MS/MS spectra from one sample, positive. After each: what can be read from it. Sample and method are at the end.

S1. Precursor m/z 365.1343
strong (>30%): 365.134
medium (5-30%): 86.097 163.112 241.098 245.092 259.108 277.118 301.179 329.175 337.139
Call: Best ion formula, uncertain: C17H21N2O7+. This scan alone may not settle the call. Confidence 0.80. RT = 4.7 min

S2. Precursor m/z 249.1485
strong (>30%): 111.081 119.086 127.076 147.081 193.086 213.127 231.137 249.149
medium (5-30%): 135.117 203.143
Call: Likely formula C15H20O3 ([M+H]+, ion C15H21O3+). Confidence 0.81. RT = 4.7 min

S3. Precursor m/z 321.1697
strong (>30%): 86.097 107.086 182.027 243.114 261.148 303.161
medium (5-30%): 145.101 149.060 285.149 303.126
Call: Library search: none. Formula: undetermined. Precursor loses 2 H2O to 285.149, C2H4O2 to 261.148. Fragments with one fitting formula: 107.086 C8H11+, 86.097 C5H12N+. Often a marker: 86.097 (leucine or isoleucine immonium); isomers are possible. RT = 4.9 min

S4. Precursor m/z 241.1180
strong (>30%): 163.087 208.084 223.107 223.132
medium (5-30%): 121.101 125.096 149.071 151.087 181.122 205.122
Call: Likely formula C11H16N2O4 ([M+H]+, ion C11H17N2O4+). Confidence 0.98. RT = 4.9 min

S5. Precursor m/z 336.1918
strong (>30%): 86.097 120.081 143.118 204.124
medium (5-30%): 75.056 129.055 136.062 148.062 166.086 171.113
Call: Tentatively Gly-Leu-Phe, CC(C)CC(NC(=O)CN)C(=O)NC(Cc1ccccc1)C(=O)O or a related isomer (C17H25N3O4, [M+H]+). Confidence 0.52. RT = 4.5 min.
Chance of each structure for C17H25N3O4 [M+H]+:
Gly-Ile-Phe, CCC(C)C(NC(=O)CN)C(=O)NC(Cc1ccccc1)C(=O)O: 22%
Gly-Leu-Phe, CC(C)CC(NC(=O)CN)C(=O)NC(Cc1ccccc1)C(=O)O: 19%
something else: 59%

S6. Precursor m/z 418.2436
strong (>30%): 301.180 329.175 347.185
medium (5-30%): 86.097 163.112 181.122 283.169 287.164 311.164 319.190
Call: Best ion formula, uncertain: C20H36NO8+. Confidence 0.62. RT = 4.7 min

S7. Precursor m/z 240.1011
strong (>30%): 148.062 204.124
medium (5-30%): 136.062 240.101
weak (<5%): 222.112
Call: Best ion formula, uncertain: C10H15ClN5+. Confidence 0.69. RT = 4.5 min

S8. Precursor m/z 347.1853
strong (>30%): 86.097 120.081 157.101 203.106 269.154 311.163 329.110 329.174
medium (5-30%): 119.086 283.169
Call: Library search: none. Formula: undetermined. Precursor loses H2O to 329.174, CH2O2 + H2O to 283.169. Fragments with one fitting formula: 157.101 C12H13+, 120.081 C8H10N+, 86.097 C5H12N+. Often a marker: 120.081 (phenylalanine immonium), 86.097 (leucine or isoleucine immonium); isomers are possible. RT = 5.0 min

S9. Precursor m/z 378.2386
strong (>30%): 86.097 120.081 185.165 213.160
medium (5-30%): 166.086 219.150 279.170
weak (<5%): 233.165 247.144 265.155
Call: Tentatively Ile-Val-Phe, CCC(C)C(N)C(=O)NC(C(=O)NC(Cc1ccccc1)C(=O)O)C(C)C or a related isomer (C20H31N3O4, [M+H]+). Class: Polypeptides. Confidence 0.52. RT = 5.0 min.
Chance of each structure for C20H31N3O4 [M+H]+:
Ile-Val-Phe, CCC(C)C(N)C(=O)NC(C(=O)NC(Cc1ccccc1)C(=O)O)C(C)C: 13%
Leu-Val-Phe, CC(C)CC(N)C(=O)NC(C(=O)NC(Cc1ccccc1)C(=O)O)C(C)C: 10%
Val-Leu-Phe, CC(C)CC(NC(=O)C(N)C(C)C)C(=O)NC(Cc1ccccc1)C(=O)O: 7%
Val-Ile-Phe, CCC(C)C(NC(=O)C(N)C(C)C)C(=O)NC(Cc1ccccc1)C(=O)O: 6%
something else: 64%

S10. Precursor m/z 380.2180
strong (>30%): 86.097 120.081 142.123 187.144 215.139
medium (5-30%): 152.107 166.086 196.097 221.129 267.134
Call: Tentatively Ile-Thr-Phe, CCC(C)C(N)C(=O)NC(C(=O)NC(Cc1ccccc1)C(=O)O)C(C)O or a related isomer (C19H29N3O5, [M+H]+). Confidence 0.54. RT = 4.5 min.
Chance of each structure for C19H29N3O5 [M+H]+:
Ile-Thr-Phe, CCC(C)C(N)C(=O)NC(C(=O)NC(Cc1ccccc1)C(=O)O)C(C)O: 54%
Leu-Thr-Phe, CC(C)CC(N)C(=O)NC(C(=O)NC(Cc1ccccc1)C(=O)O)C(C)O: 8%
something else: 38%

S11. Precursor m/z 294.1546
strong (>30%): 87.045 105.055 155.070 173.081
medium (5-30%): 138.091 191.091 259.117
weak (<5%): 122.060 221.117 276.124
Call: [M+NH4]+ of C12H20O7; best candidate, uncertain: 3R-[3R-(3R-Hydroxybutyryloxy)-butyryloxy)buteric acid, CC(O)CC(=O)OC(C)CC(=O)OC(C)CC(=O)O. Class: Carboxylic acids and derivatives. Confidence 0.69. RT = 5.0 min.
Chance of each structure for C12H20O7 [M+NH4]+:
3R-[3R-(3R-Hydroxybutyryloxy)-butyryloxy)buteric acid, CC(O)CC(=O)OC(C)CC(=O)OC(C)CC(=O)O: 69%
something else: 31%

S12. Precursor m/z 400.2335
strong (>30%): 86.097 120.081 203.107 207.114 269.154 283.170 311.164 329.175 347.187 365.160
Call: Best ion formula, uncertain: C20H34NO7+. This scan alone may not settle the call. Confidence 0.79. RT = 5.0 min

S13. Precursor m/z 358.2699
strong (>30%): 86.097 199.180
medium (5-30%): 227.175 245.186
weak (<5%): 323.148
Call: Likely formula C18H35N3O4 ([M+H]+, ion C18H36N3O4+). Confidence 0.99. RT = 5.0 min.
Chance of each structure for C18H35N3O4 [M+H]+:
Leu-leu-leu, CC(C)CC(N)C(=O)NC(CC(C)C)C(=O)NC(CC(C)C)C(=O)O: 15%
Ile-Ile-Ile, CCC(C)C(N)C(=O)NC(C(=O)NC(C(=O)O)C(C)CC)C(C)CC: 4%
something else: 81%

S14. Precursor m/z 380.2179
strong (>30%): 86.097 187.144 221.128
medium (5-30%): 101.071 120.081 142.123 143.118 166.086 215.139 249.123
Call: Likely formula C19H29N3O5 ([M+H]+, ion C19H30N3O5+). Confidence 0.98. RT = 4.6 min.
Chance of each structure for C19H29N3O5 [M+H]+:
Thr-Phe-Ile, CCC(C)C(NC(=O)C(Cc1ccccc1)NC(=O)C(N)C(C)O)C(=O)O: 16%
Thr-Phe-Leu, CC(C)CC(NC(=O)C(Cc1ccccc1)NC(=O)C(N)C(C)O)C(=O)O: 5%
something else: 79%

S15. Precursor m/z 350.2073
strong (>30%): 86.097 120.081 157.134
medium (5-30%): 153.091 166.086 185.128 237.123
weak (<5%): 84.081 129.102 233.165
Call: [M+H]+ of C18H27N3O4; probably Ile-Ala-Phe, CCC(C)C(N)C(=O)NC(C)C(=O)NC(Cc1ccccc1)C(=O)O or a near isomer. Class: Polypeptides. Confidence 0.72. RT = 4.5 min.
Chance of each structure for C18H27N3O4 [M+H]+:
Ile-Ala-Phe, CCC(C)C(N)C(=O)NC(C)C(=O)NC(Cc1ccccc1)C(=O)O: 72%
Leu-Ala-Phe, CC(C)CC(N)C(=O)NC(C)C(=O)NC(Cc1ccccc1)C(=O)O: 6%
something else: 22%

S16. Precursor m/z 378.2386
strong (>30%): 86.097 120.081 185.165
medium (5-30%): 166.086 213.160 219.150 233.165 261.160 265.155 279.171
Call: Tentatively Ile-Val-Phe, CCC(C)C(N)C(=O)NC(C(=O)NC(Cc1ccccc1)C(=O)O)C(C)C or a related isomer (C20H31N3O4, [M+H]+). Class: Polypeptides. Confidence 0.52. RT = 4.8 min.
Chance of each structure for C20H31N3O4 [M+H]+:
Ile-Val-Phe, CCC(C)C(N)C(=O)NC(C(=O)NC(Cc1ccccc1)C(=O)O)C(C)C: 13%
Leu-Val-Phe, CC(C)CC(N)C(=O)NC(C(=O)NC(Cc1ccccc1)C(=O)O)C(C)C: 10%
Val-Leu-Phe, CC(C)CC(NC(=O)C(N)C(C)C)C(=O)NC(Cc1ccccc1)C(=O)O: 7%
Val-Ile-Phe, CCC(C)C(NC(=O)C(N)C(C)C)C(=O)NC(Cc1ccccc1)C(=O)O: 6%
something else: 64%

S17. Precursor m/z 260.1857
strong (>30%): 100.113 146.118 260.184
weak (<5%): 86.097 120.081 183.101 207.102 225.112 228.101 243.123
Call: Best ion formula, uncertain: C13H26NO4+. Class: Carboxylic acids and derivatives. Confidence 0.82. RT = 4.6 min

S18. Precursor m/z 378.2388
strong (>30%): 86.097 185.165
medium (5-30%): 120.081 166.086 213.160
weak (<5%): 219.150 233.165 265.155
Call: Tentatively Ile-Val-Phe, CCC(C)C(N)C(=O)NC(C(=O)NC(Cc1ccccc1)C(=O)O)C(C)C or a related isomer (C20H31N3O4, [M+H]+). Class: Polypeptides. Confidence 0.52. RT = 4.7 min.
Chance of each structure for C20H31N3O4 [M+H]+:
Ile-Val-Phe, CCC(C)C(N)C(=O)NC(C(=O)NC(Cc1ccccc1)C(=O)O)C(C)C: 13%
Leu-Val-Phe, CC(C)CC(N)C(=O)NC(C(=O)NC(Cc1ccccc1)C(=O)O)C(C)C: 10%
Val-Leu-Phe, CC(C)CC(NC(=O)C(N)C(C)C)C(=O)NC(Cc1ccccc1)C(=O)O: 7%
Val-Ile-Phe, CCC(C)C(NC(=O)C(N)C(C)C)C(=O)NC(Cc1ccccc1)C(=O)O: 6%
something else: 64%

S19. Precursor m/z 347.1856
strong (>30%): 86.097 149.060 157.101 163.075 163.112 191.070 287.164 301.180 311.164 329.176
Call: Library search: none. Formula: undetermined. Precursor loses H2O to 329.176, 2 H2O to 311.164, CH2O2 to 301.180, C2H4O2 to 287.164. Fragments with one fitting formula: 163.112 C11H15O+, 157.101 C12H13+, 86.097 C5H12N+. Often a marker: 86.097 (leucine or isoleucine immonium); isomers are possible. RT = 4.7 min

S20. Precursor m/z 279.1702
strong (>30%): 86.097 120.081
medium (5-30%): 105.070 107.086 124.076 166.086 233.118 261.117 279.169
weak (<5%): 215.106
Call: Tentatively H-Leu-Phe-OH, CC(C)CC(N)C(=O)NC(Cc1ccccc1)C(=O)O or a related isomer (C15H22N2O3, [M+H]+). Class: Carboxylic acids and derivatives. Confidence 0.56. RT = 4.5 min.
Chance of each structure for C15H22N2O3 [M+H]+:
H-Leu-Phe-OH, CC(C)CC(N)C(=O)NC(Cc1ccccc1)C(=O)O: 26%
H-Ile-Phe, CCC(C)C(N)C(=O)NC(Cc1ccccc1)C(=O)O: 7%
something else: 67%

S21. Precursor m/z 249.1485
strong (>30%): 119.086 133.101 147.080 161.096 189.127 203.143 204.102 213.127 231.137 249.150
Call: Composition C15H21O3+; not identified further. Confidence 1.00. RT = 5.0 min

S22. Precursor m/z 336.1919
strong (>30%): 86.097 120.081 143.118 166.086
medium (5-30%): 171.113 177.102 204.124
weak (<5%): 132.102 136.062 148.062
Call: Tentatively Gly-Leu-Phe, CC(C)CC(NC(=O)CN)C(=O)NC(Cc1ccccc1)C(=O)O or a related isomer (C17H25N3O4, [M+H]+). Confidence 0.52. RT = 4.7 min.
Chance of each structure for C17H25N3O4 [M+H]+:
Gly-Ile-Phe, CCC(C)C(NC(=O)CN)C(=O)NC(Cc1ccccc1)C(=O)O: 22%
Gly-Leu-Phe, CC(C)CC(NC(=O)CN)C(=O)NC(Cc1ccccc1)C(=O)O: 19%
something else: 59%

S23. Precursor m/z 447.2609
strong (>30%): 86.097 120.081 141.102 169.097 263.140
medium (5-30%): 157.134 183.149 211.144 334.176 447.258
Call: Best ion formula, uncertain: C23H35N4O5+. This scan alone may not settle the call. Confidence 0.66. RT = 4.9 min

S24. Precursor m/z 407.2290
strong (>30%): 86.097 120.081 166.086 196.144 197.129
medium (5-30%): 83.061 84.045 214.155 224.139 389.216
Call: Tentatively Gln-Leu-Phe, CC(C)CC(NC(=O)C(N)CCC(N)=O)C(=O)NC(Cc1ccccc1)C(=O)O or a related isomer (C20H30N4O5, [M+H]+). Class: Polypeptides. Confidence 0.52. RT = 4.5 min.
Chance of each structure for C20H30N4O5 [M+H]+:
Gln-Leu-Phe, CC(C)CC(NC(=O)C(N)CCC(N)=O)C(=O)NC(Cc1ccccc1)C(=O)O: 22%
Gln-Ile-Phe, CCC(C)C(NC(=O)C(N)CCC(N)=O)C(=O)NC(Cc1ccccc1)C(=O)O: 7%
something else: 71%

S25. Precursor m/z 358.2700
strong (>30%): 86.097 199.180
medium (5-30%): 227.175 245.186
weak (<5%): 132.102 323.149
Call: Likely formula C18H35N3O4 ([M+H]+, ion C18H36N3O4+). Confidence 0.98. RT = 4.9 min.
Chance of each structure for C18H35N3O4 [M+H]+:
Leu-leu-leu, CC(C)CC(N)C(=O)NC(CC(C)C)C(=O)NC(CC(C)C)C(=O)O: 15%
Ile-Ile-Ile, CCC(C)C(N)C(=O)NC(C(=O)NC(C(=O)O)C(C)CC)C(C)CC: 4%
something else: 81%

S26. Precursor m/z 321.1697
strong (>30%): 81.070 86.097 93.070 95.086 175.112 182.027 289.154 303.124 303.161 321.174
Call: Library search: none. Formula: undetermined. Precursor loses H2O to 303.161, C6H10O4 to 175.112. Fragments with one fitting formula: 95.086 C7H11+, 86.097 C5H12N+, 81.070 C6H9+. Often a marker: 86.097 (leucine or isoleucine immonium); isomers are possible. RT = 5.0 min

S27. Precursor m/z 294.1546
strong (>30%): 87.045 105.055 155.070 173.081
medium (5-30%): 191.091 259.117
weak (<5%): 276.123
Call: [M+NH4]+ of C12H20O7; best candidate, uncertain: 3R-[3R-(3R-Hydroxybutyryloxy)-butyryloxy)buteric acid, CC(O)CC(=O)OC(C)CC(=O)OC(C)CC(=O)O. Class: Carboxylic acids and derivatives. Confidence 0.70. RT = 4.9 min.
Chance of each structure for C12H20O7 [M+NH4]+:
3R-[3R-(3R-Hydroxybutyryloxy)-butyryloxy)buteric acid, CC(O)CC(=O)OC(C)CC(=O)OC(C)CC(=O)O: 70%
something else: 30%

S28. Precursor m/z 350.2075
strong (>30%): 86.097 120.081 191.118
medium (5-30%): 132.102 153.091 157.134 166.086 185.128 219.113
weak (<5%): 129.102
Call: Tentatively Ala-Phe-Ile, CCC(C)C(NC(=O)C(Cc1ccccc1)NC(=O)C(C)N)C(=O)O or a related isomer (C18H27N3O4, [M+H]+). Confidence 0.52. RT = 4.6 min.
Chance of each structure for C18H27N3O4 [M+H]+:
Ala-Phe-Leu, CC(C)CC(NC(=O)C(Cc1ccccc1)NC(=O)C(C)N)C(=O)O: 16%
Ala-Phe-Ile, CCC(C)C(NC(=O)C(Cc1ccccc1)NC(=O)C(C)N)C(=O)O: 12%
something else: 72%

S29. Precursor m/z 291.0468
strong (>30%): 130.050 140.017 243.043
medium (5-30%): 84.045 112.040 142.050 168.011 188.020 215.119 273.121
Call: Likely formula C10H14N2O4S2 ([M+H]+, ion C10H15N2O4S2+). Confidence 0.71. RT = 4.7 min

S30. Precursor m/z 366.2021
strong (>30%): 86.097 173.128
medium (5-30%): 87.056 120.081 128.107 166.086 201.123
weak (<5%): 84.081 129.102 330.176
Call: Tentatively Ser-Leu-Phe, CC(C)CC(NC(=O)C(N)CO)C(=O)NC(Cc1ccccc1)C(=O)O or a related isomer (C18H27N3O5, [M+H]+). Class: Polypeptides. Confidence 0.53. RT = 4.5 min.
Chance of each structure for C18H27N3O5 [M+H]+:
Ser-Leu-Phe, CC(C)CC(NC(=O)C(N)CO)C(=O)NC(Cc1ccccc1)C(=O)O: 26%
Ser-Ile-Phe, CCC(C)C(NC(=O)C(N)CO)C(=O)NC(Cc1ccccc1)C(=O)O: 7%
something else: 67%

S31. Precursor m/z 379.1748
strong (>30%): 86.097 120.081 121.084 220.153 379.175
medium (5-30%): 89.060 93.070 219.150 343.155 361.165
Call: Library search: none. Formula: undetermined. Precursor loses H2O to 361.165, 2 H2O to 343.155. Fragments with one fitting formula: 120.081 C8H10N+, 93.070 C7H9+, 86.097 C5H12N+. Often a marker: 120.081 (phenylalanine immonium), 86.097 (leucine or isoleucine immonium); isomers are possible. RT = 5.1 min

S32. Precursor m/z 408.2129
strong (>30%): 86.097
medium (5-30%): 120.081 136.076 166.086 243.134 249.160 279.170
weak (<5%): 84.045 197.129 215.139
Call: Likely formula C20H29N3O6 ([M+H]+, ion C20H30N3O6+). Class: Polypeptides. Confidence 0.98. RT = 4.8 min.
Chance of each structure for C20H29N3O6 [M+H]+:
Glu-Leu-Phe, CC(C)CC(NC(=O)C(N)CCC(=O)O)C(=O)NC(Cc1ccccc1)C(=O)O: 8%
Glu-Ile-Phe, CCC(C)C(NC(=O)C(N)CCC(=O)O)C(=O)NC(Cc1ccccc1)C(=O)O: 3%
something else: 89%

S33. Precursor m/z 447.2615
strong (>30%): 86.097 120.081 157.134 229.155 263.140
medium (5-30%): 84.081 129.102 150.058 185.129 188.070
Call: Best ion formula, uncertain: C20H39N4O5S+. Confidence 0.54. RT = 4.6 min

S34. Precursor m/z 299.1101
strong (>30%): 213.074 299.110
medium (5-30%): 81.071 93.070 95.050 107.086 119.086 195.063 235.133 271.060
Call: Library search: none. Formula: undetermined. Fragments with one fitting formula: 107.086 C8H11+, 95.050 C6H7O+, 93.070 C7H9+. RT = 5.1 min

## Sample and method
Source given for the study: environmental samples
Instrument: Q Exactive
Material: seawater dissolved organic matter
Method: IODA acquisition, positive mode
Dataset: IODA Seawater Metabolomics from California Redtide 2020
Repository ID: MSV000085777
